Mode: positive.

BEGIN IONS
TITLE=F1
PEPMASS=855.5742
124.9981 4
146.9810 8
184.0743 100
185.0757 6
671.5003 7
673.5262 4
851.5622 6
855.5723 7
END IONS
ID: Ion formula probably C48H82NNaO8P+. The selected precursor is its M+1 isotope peak. Confidence 0.72. Elutes at 13.9 min.

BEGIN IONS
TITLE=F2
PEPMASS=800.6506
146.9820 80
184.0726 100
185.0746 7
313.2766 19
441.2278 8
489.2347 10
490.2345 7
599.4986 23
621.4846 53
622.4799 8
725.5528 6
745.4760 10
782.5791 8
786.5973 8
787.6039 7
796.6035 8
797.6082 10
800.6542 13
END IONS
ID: Likely formula C46H90NO7P ([M+H]+, ion C46H91NO7P+). Class: Glycerophospholipids. This scan alone may not settle the call. Confidence 0.89. Elutes at 15.6 min.

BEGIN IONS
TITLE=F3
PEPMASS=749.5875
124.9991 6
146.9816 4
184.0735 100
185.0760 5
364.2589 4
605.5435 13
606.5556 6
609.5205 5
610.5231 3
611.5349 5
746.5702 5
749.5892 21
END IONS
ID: A weak lead: PC 33:0, C41H82NO8P, [M+H]+. The selected precursor is its M+1 isotope peak. Confidence 0.60. Elutes at 16.4 min.

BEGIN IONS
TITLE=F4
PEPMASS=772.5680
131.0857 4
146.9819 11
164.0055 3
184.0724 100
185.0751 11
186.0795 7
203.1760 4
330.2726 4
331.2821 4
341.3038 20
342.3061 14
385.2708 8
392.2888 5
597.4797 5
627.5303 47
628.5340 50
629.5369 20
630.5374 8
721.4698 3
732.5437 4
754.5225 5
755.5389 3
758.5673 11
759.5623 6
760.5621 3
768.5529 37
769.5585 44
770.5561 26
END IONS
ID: Ion formula probably C44H80NNaO6P+. This ion alone may not settle the call. Confidence 0.59. Elutes at 16.8 min.

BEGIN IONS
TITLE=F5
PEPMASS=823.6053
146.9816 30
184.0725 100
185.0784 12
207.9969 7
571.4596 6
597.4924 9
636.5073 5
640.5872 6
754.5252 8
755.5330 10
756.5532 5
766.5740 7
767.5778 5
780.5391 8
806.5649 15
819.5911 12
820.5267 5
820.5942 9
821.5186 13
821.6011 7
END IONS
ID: Ion formula probably C47H85NO8P+. Elutes at 17.0 min.

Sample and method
Source: Homo sapiens
Acquired on: maXis
Preparation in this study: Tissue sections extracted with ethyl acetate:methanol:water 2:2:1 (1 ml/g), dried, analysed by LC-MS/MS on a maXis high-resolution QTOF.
Sample: material: lung tissue; extract: ethyl acetate:methanol:water 2:2:1; clinical group: cystic fibrosis
Dataset: Cystic Fibrosis Human lung tissue
Keywords: cystic fibrosis, human tissue, lung
